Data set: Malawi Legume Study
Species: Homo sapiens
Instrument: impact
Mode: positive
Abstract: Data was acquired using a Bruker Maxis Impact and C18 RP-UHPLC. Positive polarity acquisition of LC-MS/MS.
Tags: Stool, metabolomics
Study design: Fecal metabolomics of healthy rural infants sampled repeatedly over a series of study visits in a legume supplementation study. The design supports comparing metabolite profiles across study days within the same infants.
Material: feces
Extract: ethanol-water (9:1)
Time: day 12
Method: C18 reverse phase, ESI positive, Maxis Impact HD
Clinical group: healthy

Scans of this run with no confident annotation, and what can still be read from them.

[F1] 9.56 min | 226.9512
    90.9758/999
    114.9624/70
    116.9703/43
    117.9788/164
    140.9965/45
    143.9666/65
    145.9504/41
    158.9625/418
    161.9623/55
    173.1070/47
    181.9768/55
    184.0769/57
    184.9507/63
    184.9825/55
Likely inorganic or metal-containing ion.

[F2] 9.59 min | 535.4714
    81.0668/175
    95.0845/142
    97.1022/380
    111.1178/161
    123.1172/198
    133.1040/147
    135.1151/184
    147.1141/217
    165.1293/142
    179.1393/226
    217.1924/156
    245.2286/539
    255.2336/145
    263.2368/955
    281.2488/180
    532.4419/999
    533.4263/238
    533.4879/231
Ion formula probably C34H63O4+. Much of the strong signal is not assigned to this ion.

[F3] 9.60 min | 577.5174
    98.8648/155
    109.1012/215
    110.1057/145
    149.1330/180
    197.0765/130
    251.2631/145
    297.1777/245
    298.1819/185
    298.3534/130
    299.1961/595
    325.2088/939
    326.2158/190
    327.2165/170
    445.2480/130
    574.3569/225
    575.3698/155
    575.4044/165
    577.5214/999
Fragments with one fitting formula: 149.1330 C11H17+, 109.1012 C8H13+.

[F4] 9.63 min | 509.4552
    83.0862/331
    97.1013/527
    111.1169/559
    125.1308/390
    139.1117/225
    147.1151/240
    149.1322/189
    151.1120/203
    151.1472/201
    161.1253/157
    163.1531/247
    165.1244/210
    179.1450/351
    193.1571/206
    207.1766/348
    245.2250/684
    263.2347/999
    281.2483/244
Ion formula probably C32H61O4+. This scan alone may not settle the call.

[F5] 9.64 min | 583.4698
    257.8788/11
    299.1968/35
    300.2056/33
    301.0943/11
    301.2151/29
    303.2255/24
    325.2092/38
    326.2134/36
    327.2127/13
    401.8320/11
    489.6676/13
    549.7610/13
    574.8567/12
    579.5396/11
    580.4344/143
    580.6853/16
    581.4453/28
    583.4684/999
The ion is C36H64NaO4+. Another ion of the same compound would help confirm this.

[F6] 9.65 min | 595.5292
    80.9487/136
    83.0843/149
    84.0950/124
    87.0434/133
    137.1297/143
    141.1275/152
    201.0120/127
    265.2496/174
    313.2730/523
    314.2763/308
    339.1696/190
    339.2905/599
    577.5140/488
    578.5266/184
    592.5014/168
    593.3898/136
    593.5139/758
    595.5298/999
The ion is C37H71O5+.

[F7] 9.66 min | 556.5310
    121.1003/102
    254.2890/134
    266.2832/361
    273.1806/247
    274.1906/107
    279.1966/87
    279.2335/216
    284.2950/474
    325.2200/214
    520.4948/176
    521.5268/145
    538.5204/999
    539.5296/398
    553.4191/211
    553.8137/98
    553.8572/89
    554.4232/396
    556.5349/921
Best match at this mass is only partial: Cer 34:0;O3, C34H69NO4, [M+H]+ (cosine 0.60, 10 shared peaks). Candidate ion formulas, none certain: C34H70NO4+ 0.95. Top candidate: [M+H]+ of C34H69NO4. Assuming C34H70NO4+: peaks explained: 538.5204 C34H68NO3+, 284.2950 C18H38NO+, 266.2832 C18H36N+, 121.1003 C9H13+. Mass differences fit H2O to 538.5204.

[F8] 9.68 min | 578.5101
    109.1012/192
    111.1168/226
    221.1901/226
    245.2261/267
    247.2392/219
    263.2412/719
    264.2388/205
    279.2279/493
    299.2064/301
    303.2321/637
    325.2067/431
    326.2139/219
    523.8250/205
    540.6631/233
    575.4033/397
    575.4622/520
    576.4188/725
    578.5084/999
Ion formula probably C34H69NNaO4+. Another ion of the same compound would help confirm this.

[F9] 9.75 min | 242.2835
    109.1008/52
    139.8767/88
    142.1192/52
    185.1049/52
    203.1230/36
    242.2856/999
Ion formula probably C16H36N+. This scan alone may not settle the call.

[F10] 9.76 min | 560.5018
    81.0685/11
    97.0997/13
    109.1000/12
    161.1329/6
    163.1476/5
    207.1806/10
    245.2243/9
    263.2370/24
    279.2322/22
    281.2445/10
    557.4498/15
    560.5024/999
Ion formula probably C36H66NO3+. This scan alone may not settle the call.

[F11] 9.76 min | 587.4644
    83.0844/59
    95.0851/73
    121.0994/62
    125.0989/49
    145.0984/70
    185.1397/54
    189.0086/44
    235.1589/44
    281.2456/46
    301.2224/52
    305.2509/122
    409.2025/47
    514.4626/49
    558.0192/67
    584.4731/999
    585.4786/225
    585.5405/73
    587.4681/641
Ion formula probably C37H63O5+. This scan alone may not settle the call. Much of the strong signal is not assigned to this ion.

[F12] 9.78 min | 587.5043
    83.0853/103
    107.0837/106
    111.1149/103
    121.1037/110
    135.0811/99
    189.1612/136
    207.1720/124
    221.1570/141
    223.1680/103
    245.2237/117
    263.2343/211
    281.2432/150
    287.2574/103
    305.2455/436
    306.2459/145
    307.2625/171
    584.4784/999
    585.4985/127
Ion formula probably C38H67O4+.

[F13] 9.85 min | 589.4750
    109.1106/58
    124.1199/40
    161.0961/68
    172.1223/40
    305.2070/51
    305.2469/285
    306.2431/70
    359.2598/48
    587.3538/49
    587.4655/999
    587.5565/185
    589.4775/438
Ion formula probably C37H63O5+. The selected precursor is its M+2 isotope peak.

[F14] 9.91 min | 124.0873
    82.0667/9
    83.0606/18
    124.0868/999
The ion is C6H10N3+. This scan alone may not settle the call.
Assigned peaks: m/z 83.0606 C4H7N2+ (C2H3N lost) | m/z 124.0868 C6H10N3+ precursor

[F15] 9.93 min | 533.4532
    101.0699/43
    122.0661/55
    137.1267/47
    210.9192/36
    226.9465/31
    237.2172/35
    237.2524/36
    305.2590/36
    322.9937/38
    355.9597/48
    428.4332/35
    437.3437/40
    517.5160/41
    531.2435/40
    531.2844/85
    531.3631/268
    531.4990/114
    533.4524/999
Ion formula probably C32H62NaO4+. Another ion of the same compound would help confirm this.

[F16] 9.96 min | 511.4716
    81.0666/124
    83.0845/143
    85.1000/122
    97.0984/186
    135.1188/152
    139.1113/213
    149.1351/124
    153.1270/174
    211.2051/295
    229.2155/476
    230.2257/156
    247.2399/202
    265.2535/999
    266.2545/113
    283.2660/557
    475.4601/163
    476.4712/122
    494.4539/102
Ion formula probably C32H63O4+.
Assigned peaks: m/z 83.0845 C6H11+ | m/z 139.1113 C9H15O+ | m/z 153.1270 C10H17O+ | m/z 211.2051 C14H27O+ | m/z 229.2155 C14H29O2+ | m/z 265.2535 C18H33O+

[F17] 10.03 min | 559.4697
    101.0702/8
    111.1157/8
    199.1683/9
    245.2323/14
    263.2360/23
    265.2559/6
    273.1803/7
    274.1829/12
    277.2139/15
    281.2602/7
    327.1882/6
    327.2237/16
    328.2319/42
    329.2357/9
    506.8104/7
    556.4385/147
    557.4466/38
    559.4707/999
Ion formula probably C36H63O4+. This scan alone may not settle the call.

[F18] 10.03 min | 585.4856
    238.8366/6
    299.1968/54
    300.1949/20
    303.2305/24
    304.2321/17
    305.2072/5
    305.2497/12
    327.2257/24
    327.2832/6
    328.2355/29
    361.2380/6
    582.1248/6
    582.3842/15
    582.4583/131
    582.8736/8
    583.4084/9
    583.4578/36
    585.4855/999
Ion formula probably C36H66NaO4+. Another ion of the same compound would help confirm this.

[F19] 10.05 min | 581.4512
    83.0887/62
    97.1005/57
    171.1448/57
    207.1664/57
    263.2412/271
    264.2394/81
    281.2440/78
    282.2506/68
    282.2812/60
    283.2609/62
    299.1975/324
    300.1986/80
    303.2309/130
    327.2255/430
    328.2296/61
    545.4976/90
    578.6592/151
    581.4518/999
Fragments with one fitting formula: 97.1005 C7H13+.

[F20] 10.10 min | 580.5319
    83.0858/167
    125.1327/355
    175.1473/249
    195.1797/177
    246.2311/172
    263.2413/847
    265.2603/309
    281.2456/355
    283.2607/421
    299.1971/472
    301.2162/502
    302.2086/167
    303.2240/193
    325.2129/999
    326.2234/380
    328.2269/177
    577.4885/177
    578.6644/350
Ion formula probably C36H70NO4+. Much of the strong signal is not assigned to this ion.

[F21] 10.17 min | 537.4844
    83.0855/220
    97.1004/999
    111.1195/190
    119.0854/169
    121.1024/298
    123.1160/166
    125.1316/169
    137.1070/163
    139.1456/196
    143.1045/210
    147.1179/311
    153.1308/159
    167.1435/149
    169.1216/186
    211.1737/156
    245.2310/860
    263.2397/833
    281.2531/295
Fragments with one fitting formula: 167.1435 C11H19O+, 137.1070 C8H13N2+, 125.1316 C9H17+, 123.1160 C9H15+, 119.0854 C9H11+, 97.1004 C7H13+, 83.0855 C6H11+.

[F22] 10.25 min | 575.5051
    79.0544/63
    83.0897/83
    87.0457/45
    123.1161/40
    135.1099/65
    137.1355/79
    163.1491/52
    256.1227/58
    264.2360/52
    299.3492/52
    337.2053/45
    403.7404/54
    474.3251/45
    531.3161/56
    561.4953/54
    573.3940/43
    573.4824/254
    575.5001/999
Fragments with one fitting formula: 123.1161 C9H15+, 79.0544 C6H7+.

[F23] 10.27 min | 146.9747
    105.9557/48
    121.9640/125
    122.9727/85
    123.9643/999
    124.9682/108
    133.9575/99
Likely inorganic or metal-containing ion.

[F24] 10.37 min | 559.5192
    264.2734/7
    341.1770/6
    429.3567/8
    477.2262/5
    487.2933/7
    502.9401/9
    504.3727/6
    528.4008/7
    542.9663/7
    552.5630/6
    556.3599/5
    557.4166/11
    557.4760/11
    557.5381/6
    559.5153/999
The ion is C34H68N2NaO2+. Another ion of the same compound would help confirm this.

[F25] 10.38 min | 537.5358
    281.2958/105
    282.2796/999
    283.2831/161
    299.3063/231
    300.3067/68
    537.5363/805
Tentatively N-[2-(hexadecanoylamino)ethyl]hexadecanamide, CCCCCCCCCCCCCCCC(=O)NCCNC(=O)CCCCCCCCCCCCCCC or a related isomer (C34H68N2O2, [M+H]+). This scan alone may not settle the call.
Possible structures for C34H68N2O2 [M+H]+ (probability): N-[2-(hexadecanoylamino)ethyl]hexadecanamide, CCCCCCCCCCCCCCCC(=O)NCCNC(=O)CCCCCCCCCCCCCCC (0.59) | something else (0.41)
Assigned peaks: m/z 281.2958 C18H37N2+ | m/z 282.2796 C18H36NO+ | m/z 299.3063 C18H39N2O+ | m/z 537.5363 C34H69N2O2+ precursor
